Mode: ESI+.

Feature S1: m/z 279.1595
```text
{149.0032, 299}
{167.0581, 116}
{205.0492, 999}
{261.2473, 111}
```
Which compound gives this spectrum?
The ion is C16H23O4+. This scan alone may not settle the call. Much of the strong signal is not assigned to this ion. Elutes at 45.1 min.

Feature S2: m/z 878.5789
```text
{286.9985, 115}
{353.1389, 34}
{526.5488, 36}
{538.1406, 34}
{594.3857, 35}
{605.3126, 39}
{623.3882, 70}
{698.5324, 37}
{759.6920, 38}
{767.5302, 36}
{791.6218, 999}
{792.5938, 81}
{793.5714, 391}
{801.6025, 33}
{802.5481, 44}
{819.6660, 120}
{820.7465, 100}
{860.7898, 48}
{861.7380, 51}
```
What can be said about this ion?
Ion formula probably C45H85NO13P+. Another ion of the same compound would help confirm this. Much of the strong signal is not assigned to this ion. Elutes at 45.4 min.

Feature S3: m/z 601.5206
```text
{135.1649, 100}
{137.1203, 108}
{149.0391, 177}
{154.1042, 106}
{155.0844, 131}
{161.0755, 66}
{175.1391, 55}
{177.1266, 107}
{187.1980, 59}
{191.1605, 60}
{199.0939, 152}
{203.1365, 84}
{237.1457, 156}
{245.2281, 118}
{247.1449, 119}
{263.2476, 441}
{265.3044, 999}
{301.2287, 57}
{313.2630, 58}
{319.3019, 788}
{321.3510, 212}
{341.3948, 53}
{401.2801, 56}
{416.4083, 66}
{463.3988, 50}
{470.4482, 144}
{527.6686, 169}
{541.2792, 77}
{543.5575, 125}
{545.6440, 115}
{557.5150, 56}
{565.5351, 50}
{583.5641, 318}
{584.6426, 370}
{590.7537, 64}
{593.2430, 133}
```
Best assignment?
Ion formula probably C39H69O4+. Much of the strong signal is not assigned to this ion. Elutes at 44.1 min.

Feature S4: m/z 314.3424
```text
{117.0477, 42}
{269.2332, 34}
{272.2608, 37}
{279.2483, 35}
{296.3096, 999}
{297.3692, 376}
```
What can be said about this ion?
Ion formula probably C20H44NO+. Elutes at 45.4 min.

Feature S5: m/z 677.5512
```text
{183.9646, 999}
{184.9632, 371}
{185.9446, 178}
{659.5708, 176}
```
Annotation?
Reads as inorganic or metal-containing ion. (p = 0.65). Elutes at 45.5 min.

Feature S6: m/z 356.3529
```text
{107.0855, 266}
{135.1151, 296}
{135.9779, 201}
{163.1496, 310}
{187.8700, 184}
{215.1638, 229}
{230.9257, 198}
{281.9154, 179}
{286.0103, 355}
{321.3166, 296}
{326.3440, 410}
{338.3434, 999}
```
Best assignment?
The ion is C22H46NO2+. (p = 0.99). Elutes at 44.5 min.
Fragment ions: 107.0855: C8H11+; 321.3166: C22H41O+ loss of H2O + NH3; 326.3440: C21H44NO+ loss of CH2O; 338.3434: C22H44NO+ loss of H2O

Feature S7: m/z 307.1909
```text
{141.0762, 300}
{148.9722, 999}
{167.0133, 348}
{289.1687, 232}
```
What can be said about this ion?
The ion is C18H27O4+. This scan alone may not settle the call. Much of the strong signal is not assigned to this ion. Elutes at 45.3 min.

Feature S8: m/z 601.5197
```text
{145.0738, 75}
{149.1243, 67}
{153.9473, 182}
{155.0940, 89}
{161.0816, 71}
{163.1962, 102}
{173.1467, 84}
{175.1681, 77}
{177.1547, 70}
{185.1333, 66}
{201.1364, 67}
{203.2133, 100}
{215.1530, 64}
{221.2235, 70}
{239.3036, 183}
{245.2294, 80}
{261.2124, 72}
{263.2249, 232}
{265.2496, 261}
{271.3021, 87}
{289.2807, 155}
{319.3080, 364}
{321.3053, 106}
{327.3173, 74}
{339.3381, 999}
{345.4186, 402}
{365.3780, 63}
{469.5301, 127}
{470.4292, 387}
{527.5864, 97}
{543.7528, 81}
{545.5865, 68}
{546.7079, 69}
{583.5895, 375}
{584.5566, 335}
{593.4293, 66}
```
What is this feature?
Ion formula probably C39H69O4+. Much of the strong signal is not assigned to this ion. Elutes at 45.2 min.

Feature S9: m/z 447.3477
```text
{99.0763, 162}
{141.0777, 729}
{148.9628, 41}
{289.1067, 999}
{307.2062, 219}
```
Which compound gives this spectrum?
Ion formula probably C28H47O4+. This scan alone may not settle the call. Much of the strong signal is not assigned to this ion. Elutes at 45.9 min.

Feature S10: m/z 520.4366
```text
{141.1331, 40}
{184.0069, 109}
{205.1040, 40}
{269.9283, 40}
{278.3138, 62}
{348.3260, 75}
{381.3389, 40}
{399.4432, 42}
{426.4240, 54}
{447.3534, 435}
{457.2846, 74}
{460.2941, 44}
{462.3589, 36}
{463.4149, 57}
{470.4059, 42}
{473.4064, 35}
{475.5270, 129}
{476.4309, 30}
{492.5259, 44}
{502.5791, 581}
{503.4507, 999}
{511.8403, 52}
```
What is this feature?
Ion formula probably C32H58NO4+. This scan alone may not settle the call. Much of the strong signal is not assigned to this ion. Elutes at 44.5 min.

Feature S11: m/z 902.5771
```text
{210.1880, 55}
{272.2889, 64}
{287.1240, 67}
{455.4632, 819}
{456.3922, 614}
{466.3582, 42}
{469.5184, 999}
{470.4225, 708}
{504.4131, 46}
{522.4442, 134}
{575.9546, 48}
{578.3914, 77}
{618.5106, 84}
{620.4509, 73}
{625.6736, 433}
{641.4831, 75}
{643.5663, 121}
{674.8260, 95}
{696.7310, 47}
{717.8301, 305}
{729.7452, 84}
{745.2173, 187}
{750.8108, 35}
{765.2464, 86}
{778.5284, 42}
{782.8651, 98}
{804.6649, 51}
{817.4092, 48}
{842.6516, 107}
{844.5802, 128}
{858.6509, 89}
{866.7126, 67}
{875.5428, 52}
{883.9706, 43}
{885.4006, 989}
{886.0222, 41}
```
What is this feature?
Ion formula probably C47H85NO13P+. Elutes at 44.3 min.

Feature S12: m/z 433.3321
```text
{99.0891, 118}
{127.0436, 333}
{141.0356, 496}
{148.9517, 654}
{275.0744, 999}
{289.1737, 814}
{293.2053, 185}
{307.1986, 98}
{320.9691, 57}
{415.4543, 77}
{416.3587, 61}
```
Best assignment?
Ion formula probably C27H45O4+. This scan alone may not settle the call. Much of the strong signal is not assigned to this ion. Elutes at 44.8 min.

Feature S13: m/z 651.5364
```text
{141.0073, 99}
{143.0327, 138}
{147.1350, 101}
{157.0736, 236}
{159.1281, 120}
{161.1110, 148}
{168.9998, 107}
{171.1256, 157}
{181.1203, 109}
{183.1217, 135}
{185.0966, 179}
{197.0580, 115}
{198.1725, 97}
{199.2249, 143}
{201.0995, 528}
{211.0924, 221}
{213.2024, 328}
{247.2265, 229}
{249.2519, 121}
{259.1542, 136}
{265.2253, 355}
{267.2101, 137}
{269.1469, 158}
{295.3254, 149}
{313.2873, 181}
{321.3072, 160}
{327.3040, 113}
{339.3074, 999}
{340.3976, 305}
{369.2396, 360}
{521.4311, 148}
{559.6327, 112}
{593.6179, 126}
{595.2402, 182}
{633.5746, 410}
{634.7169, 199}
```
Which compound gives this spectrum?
The ion is C43H71O4+. This scan alone may not settle the call. Much of the strong signal is not assigned to this ion. Elutes at 44.6 min.

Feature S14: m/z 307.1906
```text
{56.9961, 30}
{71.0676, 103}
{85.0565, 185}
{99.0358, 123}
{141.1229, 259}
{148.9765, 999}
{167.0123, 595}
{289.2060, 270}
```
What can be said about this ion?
The ion is C18H27O4+. This scan alone may not settle the call. Much of the strong signal is not assigned to this ion. Elutes at 44.3 min.

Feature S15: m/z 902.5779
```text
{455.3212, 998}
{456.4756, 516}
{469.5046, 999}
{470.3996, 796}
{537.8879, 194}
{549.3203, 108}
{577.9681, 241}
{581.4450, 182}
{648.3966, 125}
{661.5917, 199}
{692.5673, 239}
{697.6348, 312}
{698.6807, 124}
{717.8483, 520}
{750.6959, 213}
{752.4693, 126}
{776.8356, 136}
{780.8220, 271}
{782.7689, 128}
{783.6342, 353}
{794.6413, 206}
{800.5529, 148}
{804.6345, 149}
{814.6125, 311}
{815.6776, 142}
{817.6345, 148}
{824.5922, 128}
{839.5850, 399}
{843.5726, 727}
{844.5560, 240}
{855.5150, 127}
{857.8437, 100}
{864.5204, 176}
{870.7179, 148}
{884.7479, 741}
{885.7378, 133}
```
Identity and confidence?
Ion formula probably C47H85NO13P+. Elutes at 45.6 min.

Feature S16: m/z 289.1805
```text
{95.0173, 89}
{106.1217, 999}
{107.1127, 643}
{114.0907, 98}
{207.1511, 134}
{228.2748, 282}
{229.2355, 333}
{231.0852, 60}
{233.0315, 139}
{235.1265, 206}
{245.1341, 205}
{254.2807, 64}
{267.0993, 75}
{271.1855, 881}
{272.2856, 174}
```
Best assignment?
Ion formula probably C18H25O3+. Another ion of the same compound would help confirm this. Much of the strong signal is not assigned to this ion. Elutes at 45.8 min.

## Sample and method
Organism: Homo sapiens
Mass spectrometer: LTQ Orbitrap Velos
Material: primary lung fibroblasts
Treatment: icMERS-CoV infection
Method: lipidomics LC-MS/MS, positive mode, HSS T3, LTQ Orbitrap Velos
Time: 48 h
Study: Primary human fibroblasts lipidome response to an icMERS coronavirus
